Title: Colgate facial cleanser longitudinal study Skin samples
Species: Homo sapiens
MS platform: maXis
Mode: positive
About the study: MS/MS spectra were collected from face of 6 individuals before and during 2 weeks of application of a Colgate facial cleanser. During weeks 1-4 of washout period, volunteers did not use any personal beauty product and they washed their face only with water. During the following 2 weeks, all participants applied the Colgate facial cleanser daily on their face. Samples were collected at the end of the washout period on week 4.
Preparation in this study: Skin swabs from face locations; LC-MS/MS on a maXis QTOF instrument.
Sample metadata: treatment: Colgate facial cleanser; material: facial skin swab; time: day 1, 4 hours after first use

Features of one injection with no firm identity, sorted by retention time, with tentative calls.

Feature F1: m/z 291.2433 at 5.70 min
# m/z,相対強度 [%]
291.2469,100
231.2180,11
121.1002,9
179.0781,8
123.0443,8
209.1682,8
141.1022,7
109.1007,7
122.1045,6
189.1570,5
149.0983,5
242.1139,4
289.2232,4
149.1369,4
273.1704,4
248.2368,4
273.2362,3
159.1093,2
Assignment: Precursor loses HNCO to 248.2368. Low-mass fragments fit 109.1007 C8H13+.

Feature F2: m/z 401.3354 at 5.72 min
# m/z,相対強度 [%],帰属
282.2796,100,C18H36NO+ (C4H9NO3 lost)
401.3367,59,C22H45N2O4+ (precursor)
283.2825,15,
Assignment: [M+H]+ of C22H44N2O4; a weak lead is CCCCCCCCCCCCCCCC(=O)NCCN(CCO)CC(=O)O or something close to it. Class: Carboxylic acids and derivatives. Estimated probability 0.63.
Candidates for C22H44N2O4 [M+H]+, with the chance of each: CCCCCCCCCCCCCCCC(=O)NCCN(CCO)CC(=O)O, p=63%; not listed, p=37%

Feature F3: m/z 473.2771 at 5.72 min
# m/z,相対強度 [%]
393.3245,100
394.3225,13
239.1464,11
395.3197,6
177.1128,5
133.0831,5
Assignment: Best ion formula, uncertain: C21H45O9S+. This ion alone may not settle the call.

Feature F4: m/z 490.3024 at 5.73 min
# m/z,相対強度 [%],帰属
410.3471,100,
393.3227,85,C21H45O6+ (H3NO3S lost)
394.3186,34,C20H44NO6+ (CH4O3S lost)
239.1474,15,
411.3421,15,
490.3012,13,C21H48NO9S+ (precursor)
89.0662,12,
349.2894,10,
243.2324,9,C15H31O2+
410.3011,9,
119.0828,8,
322.1596,8,
327.0899,8,
160.1186,8,
143.1062,7,C8H15O2+
111.1176,7,C8H15+
291.2382,7,
395.3426,7,
323.1815,7,
473.0567,7,
394.2694,6,
450.1595,6,
125.0944,6,
240.1469,6,
351.1322,6,
334.1312,6,
199.2014,6,
300.1826,6,
469.3260,5,
256.0827,5,
269.1533,5,C18H21O2+
456.3328,5,
215.1806,5,
153.0903,5,C9H13O2+
185.1268,5,
277.1420,5,
Assignment: The ion is C21H48NO9S+. Class: Organic sulfuric acids and derivatives. This scan alone may not settle the call. Estimated probability 0.92.

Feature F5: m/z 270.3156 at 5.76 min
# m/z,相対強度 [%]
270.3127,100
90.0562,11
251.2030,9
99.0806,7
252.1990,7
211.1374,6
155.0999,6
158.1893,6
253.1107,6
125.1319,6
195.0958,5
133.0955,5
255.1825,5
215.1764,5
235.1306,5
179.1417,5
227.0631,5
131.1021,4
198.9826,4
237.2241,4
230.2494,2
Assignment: Best ion formula, uncertain: C18H40N+. This scan alone may not settle the call.

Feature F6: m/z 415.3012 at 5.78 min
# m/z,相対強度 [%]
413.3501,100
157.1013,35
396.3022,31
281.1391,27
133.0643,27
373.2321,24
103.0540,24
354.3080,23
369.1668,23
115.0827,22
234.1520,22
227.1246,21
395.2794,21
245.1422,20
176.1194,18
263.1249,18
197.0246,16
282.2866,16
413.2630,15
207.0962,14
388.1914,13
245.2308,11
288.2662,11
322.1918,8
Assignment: Best ion formula, uncertain: C21H44NaO6+. This ion alone may not settle the call.

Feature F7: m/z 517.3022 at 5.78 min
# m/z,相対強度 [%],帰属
437.3440,100,C23H49O7+ (SO3 lost)
133.0802,18,
438.3437,16,
177.1093,16,
243.2268,10,
283.1738,9,
439.3398,7,
258.2804,7,
287.2650,6,
397.2995,6,
393.3186,4,C21H45O6+ (C2H4O4S lost)
Assignment: Likely formula C23H48O10S ([M+H]+, ion C23H49O10S+). This scan alone may not settle the call. Estimated probability 0.84.
Candidates for C23H48O10S [M+H]+, with the chance of each: CCCCCCCCCCCOCCOCCOCCOCCOCCOCCOS(=O)(=O)O (in silico), p=14%; not listed, p=86%

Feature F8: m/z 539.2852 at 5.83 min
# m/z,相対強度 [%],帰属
459.3282,100,C23H48NaO7+ (SO3 lost)
460.3425,12,
267.1742,10,
215.1415,9,
402.2811,9,
133.0863,9,C6H13O3+
338.2070,8,
135.1216,8,
225.1557,8,
257.1227,8,C9H21O8+
298.2287,8,
253.1427,7,
125.0825,7,
457.3395,7,
291.1770,7,
203.1235,7,
458.2704,7,
477.3295,7,
337.0998,7,
461.3363,6,
249.1173,6,
321.2010,6,
359.0681,5,
537.3621,5,
521.3588,4,
Assignment: Likely formula C23H48O10S ([M+Na]+, ion C23H48NaO10S+). Class: Organic sulfuric acids and derivatives. This ion alone may not settle the call. Estimated probability 0.81.

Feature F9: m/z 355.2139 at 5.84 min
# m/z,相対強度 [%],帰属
107.0695,100,C4H11O3+
275.2585,15,C16H35O3+ (SO3 lost)
187.0266,12,C4H11O6S+ (C12H24 lost)
108.0751,6,
Assignment: Likely 2-(2-dodecoxyethoxy)ethyl hydrogen sulfate, CCCCCCCCCCCCOCCOCCOS(=O)(=O)O or a close isomer (C16H34O6S, [M+H]+). Class: Organic sulfuric acids and derivatives. Estimated probability 0.74.
Candidates for C16H34O6S [M+H]+, with the chance of each: 2-(2-dodecoxyethoxy)ethyl hydrogen sulfate, CCCCCCCCCCCCOCCOCCOS(=O)(=O)O, p=74%; not listed, p=26%

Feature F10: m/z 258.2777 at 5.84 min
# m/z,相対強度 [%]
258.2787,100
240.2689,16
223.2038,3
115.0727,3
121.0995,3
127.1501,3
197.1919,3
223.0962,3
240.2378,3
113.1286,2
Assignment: Best ion formula, uncertain: C16H36NO+.

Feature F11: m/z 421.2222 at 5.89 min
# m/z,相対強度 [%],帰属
341.2658,100,C18H38NaO4+ (SO3 lost)
342.2693,22,
421.2218,13,C18H38NaO7S+ (precursor)
Assignment: Likely 2-[2-(2-dodecoxyethoxy)ethoxy]ethyl hydrogen sulfate, CCCCCCCCCCCCOCCOCCOCCOS(=O)(=O)O or a close isomer (C18H38O7S, [M+Na]+). Estimated probability 0.73.
Candidates for C18H38O7S [M+Na]+, with the chance of each: 2-[2-(2-dodecoxyethoxy)ethoxy]ethyl hydrogen sulfate, CCCCCCCCCCCCOCCOCCOCCOS(=O)(=O)O, p=73%; not listed, p=27%

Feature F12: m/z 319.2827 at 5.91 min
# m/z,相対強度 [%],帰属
151.0956,100,C6H15O4+ (C12H24 lost)
319.2831,84,C18H39O4+ (precursor)
89.0592,31,
273.1790,23,
133.0861,22,
152.0988,13,
85.0972,13,
125.0995,11,
257.2526,10,
213.2184,10,
107.0680,9,
217.1925,9,
274.1916,8,
113.1406,8,
257.1934,7,
122.9526,7,
97.0960,6,
117.0856,5,
300.2036,5,
133.9929,5,
243.1396,5,
261.1836,5,
214.2218,5,
303.2291,4,
Assignment: Likely formula C18H38O4 ([M+H]+, ion C18H39O4+). This scan alone may not settle the call. Estimated probability 0.87.
Candidates for C18H38O4 [M+H]+, with the chance of each: Triethylene Glycol Monododecyl Ether, CCCCCCCCCCCCOCCOCCOCCO, p=30%; not listed, p=70%

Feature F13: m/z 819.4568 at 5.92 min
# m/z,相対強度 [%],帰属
341.2650,100,C18H38NaO4+
421.2231,92,
342.2692,29,
422.2287,18,
296.2928,16,
443.1942,12,
424.2238,11,
171.0615,10,
444.2207,10,
401.3613,9,C24H49O4+
229.9241,8,
423.2513,7,
249.9875,7,
723.4694,7,C35H72NaO11S+ (CH4O3S lost)
266.0450,7,
284.1257,6,
445.1825,6,
331.9729,6,
373.9637,5,
398.3202,5,
264.2110,5,
515.0142,5,
225.1620,5,
320.2813,5,
763.5115,5,
416.2636,5,
385.3031,5,
399.3563,4,
577.9619,4,
465.2516,4,C20H42NaO8S+
562.3293,4,
804.3680,4,
Assignment: Best ion formula, uncertain: C36H76NaO14S2+. This scan alone may not settle the call. Estimated probability 0.79.

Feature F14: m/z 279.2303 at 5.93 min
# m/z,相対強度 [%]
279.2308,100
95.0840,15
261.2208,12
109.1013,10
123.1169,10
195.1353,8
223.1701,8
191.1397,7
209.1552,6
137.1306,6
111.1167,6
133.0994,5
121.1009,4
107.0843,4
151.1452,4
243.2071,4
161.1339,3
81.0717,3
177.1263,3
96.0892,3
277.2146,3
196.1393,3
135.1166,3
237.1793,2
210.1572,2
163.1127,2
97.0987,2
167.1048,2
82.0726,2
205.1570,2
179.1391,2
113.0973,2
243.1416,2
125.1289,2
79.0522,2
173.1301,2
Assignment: The ion is C18H31O2+. This scan alone may not settle the call.

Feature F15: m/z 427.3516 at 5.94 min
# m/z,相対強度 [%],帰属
308.2936,100,C20H38NO+ (C4H9NO3 lost)
427.3546,75,C24H47N2O4+ (precursor)
309.2948,32,
109.1020,10,C8H13+
127.0892,10,
107.0888,10,
353.0674,9,
410.2744,8,
184.0767,8,
85.0237,7,
277.1767,7,
283.1630,7,
179.0993,6,
257.0767,6,
233.1776,6,
371.2643,6,
425.2939,6,
363.3408,6,
211.1533,5,
291.1859,4,
425.2437,4,
Assignment: Likely formula C24H46N2O4 ([M+H]+, ion C24H47N2O4+). Class: Carboxylic acids and derivatives. Estimated probability 0.75.
Candidates for C24H46N2O4 [M+H]+, with the chance of each: CCCCCCCCC=CCCCCCCCC(=O)NCCN(CCO)CC(=O)O, p=44%; CCCCCCCCC=CCCCCCCCC(=O)NCCN(CC(=O)O)OCC, p=3%; not listed, p=53%

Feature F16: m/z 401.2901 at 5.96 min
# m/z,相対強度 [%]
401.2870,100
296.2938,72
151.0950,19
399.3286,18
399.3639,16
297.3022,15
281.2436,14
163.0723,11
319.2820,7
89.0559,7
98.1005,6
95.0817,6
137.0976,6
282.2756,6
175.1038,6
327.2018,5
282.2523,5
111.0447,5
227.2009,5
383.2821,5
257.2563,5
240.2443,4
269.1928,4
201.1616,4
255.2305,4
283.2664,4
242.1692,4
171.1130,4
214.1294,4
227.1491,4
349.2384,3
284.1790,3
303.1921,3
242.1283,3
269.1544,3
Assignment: Best ion formula, uncertain: C20H42NaO6+. This ion alone may not settle the call.
